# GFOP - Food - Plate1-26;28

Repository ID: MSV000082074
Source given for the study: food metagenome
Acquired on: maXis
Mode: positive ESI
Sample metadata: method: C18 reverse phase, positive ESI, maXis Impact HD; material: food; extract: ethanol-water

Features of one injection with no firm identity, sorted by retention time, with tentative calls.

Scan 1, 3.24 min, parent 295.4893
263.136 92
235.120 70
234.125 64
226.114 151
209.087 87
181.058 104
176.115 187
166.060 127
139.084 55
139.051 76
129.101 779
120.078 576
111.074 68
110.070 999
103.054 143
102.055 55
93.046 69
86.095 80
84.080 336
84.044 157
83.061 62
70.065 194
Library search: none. No confident formula. Small ions: 84.080 C5H10N+, 84.044 C4H6NO+, 83.061 C4H7N2+, 70.065 C4H8N+.

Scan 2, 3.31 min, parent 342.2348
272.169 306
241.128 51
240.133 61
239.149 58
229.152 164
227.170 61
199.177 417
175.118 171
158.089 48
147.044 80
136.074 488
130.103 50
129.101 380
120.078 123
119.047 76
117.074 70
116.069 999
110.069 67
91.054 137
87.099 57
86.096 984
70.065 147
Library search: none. No confident formula. Small ions: 91.054 C7H7+, 86.096 C5H12N+, 70.065 C4H8N+.

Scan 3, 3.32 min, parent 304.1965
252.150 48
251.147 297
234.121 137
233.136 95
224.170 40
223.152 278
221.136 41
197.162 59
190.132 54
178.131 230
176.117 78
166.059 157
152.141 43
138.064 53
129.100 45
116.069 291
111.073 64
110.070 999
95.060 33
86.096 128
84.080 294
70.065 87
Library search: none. No confident formula. Small ions: 86.096 C5H12N+, 84.080 C5H10N+, 70.065 C4H8N+.

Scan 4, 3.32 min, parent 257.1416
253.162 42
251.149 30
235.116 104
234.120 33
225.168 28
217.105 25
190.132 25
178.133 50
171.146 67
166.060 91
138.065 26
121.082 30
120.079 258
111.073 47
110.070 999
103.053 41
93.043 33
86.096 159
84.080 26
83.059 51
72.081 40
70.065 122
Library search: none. No confident formula. Small ions: 86.096 C5H12N+, 70.065 C4H8N+.

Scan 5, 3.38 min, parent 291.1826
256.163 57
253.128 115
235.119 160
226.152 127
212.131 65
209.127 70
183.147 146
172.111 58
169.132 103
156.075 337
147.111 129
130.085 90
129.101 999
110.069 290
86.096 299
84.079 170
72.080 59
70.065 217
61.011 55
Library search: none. No confident formula. Small ions: 72.080 C4H10N+, 70.065 C4H8N+.

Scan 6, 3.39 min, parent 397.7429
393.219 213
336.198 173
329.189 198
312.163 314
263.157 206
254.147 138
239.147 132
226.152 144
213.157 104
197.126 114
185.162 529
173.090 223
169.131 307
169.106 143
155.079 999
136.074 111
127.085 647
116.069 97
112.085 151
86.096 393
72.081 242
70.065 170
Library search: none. No confident formula. Small ions: 86.096 C5H12N+, 72.081 C4H10N+, 70.065 C4H8N+.

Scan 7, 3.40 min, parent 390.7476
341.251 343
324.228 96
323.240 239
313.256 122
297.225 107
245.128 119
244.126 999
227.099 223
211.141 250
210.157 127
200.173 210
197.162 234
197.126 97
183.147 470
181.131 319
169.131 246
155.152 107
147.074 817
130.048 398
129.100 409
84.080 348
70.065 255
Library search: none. No confident formula. Small ions: 84.080 C5H10N+, 70.065 C4H8N+.

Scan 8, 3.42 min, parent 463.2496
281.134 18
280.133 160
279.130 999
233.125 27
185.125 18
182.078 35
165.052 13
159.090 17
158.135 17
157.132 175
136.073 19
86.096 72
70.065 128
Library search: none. No confident formula. Small ions: 86.096 C5H12N+, 70.065 C4H8N+.

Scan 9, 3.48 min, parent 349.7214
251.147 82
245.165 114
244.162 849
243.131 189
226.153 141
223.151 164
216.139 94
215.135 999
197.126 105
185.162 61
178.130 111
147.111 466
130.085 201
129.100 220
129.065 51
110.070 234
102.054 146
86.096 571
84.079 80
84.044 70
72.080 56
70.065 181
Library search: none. No confident formula. Small ions: 86.096 C5H12N+, 84.044 C4H6NO+, 72.080 C4H10N+, 70.065 C4H8N+.

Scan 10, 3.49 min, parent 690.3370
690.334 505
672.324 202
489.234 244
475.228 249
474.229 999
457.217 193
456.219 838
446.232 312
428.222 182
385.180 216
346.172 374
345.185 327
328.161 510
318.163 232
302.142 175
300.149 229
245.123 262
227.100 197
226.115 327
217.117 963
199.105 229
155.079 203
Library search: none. No confident formula.

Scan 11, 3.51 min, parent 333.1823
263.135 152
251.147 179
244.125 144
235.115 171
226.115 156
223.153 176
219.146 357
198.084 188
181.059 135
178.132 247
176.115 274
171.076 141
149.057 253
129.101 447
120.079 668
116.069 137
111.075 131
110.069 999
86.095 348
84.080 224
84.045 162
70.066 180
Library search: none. No confident formula. Small ions: 171.076 C7H11N2O3+, 84.080 C5H10N+, 84.045 C4H6NO+.

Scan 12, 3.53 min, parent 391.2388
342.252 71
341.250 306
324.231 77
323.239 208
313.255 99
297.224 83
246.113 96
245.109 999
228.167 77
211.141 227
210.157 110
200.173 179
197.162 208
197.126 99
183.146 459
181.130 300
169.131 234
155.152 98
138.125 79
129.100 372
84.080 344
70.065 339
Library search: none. No confident formula. Small ions: 70.065 C4H8N+.

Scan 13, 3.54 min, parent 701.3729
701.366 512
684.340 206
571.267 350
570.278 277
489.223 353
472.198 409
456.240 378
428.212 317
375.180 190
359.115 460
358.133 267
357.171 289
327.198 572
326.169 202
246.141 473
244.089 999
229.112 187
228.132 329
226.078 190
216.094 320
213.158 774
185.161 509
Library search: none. No confident formula.

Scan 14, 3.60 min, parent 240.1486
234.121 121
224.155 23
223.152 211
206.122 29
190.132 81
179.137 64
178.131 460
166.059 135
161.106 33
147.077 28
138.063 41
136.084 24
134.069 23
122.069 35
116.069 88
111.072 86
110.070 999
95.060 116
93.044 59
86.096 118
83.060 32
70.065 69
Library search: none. No confident formula. Small ions: 95.060 C5H7N2+, 86.096 C5H12N+, 70.065 C4H8N+.

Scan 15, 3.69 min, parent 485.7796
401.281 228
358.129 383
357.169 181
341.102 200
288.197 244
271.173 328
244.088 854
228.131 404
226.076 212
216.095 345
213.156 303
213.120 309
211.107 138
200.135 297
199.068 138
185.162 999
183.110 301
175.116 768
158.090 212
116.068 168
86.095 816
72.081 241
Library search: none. No confident formula. Small ions: 72.081 C4H10N+.

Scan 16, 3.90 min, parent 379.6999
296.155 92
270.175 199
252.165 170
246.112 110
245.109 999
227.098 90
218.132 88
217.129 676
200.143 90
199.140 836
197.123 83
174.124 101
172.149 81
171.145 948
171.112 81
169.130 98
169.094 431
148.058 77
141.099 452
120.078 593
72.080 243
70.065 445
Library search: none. No confident formula. Small ions: 72.080 C4H10N+, 70.065 C4H8N+.

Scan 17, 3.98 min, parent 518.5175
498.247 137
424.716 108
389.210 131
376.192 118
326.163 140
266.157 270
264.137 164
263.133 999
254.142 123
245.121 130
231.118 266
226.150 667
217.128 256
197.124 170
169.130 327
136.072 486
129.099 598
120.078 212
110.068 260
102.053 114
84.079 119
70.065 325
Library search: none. No confident formula. Small ions: 70.065 C4H8N+.

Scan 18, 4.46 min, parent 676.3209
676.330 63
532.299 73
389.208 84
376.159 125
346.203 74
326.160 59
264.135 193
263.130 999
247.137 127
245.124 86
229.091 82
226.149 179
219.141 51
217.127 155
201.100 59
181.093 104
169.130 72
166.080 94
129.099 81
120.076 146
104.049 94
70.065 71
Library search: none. No confident formula. Small ions: 104.049 C7H6N+, 70.065 C4H8N+.

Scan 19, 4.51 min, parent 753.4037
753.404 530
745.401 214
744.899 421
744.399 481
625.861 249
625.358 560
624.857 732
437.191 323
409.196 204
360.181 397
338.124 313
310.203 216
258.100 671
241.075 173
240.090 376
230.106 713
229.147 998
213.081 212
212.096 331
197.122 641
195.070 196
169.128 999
Tentative composition C39H61O14+. A better scan would help confirm this. Much of the strong signal is not assigned to this ion.

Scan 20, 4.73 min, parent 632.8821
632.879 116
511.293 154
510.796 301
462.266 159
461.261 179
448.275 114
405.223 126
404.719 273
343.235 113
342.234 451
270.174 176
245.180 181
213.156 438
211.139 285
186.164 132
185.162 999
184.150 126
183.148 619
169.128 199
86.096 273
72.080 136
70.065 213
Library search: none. No confident formula. Small ions: 72.080 C4H10N+, 70.065 C4H8N+.

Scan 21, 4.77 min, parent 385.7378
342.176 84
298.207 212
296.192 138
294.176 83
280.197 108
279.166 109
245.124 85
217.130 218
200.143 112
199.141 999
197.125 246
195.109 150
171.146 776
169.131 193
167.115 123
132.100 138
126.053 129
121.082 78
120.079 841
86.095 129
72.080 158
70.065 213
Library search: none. No confident formula. Small ions: 72.080 C4H10N+, 70.065 C4H8N+.

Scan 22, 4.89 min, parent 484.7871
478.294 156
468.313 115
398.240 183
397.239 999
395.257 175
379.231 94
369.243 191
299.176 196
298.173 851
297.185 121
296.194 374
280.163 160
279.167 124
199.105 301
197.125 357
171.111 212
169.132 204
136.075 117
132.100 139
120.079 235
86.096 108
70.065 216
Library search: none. No confident formula. Small ions: 86.096 C5H12N+, 70.065 C4H8N+.
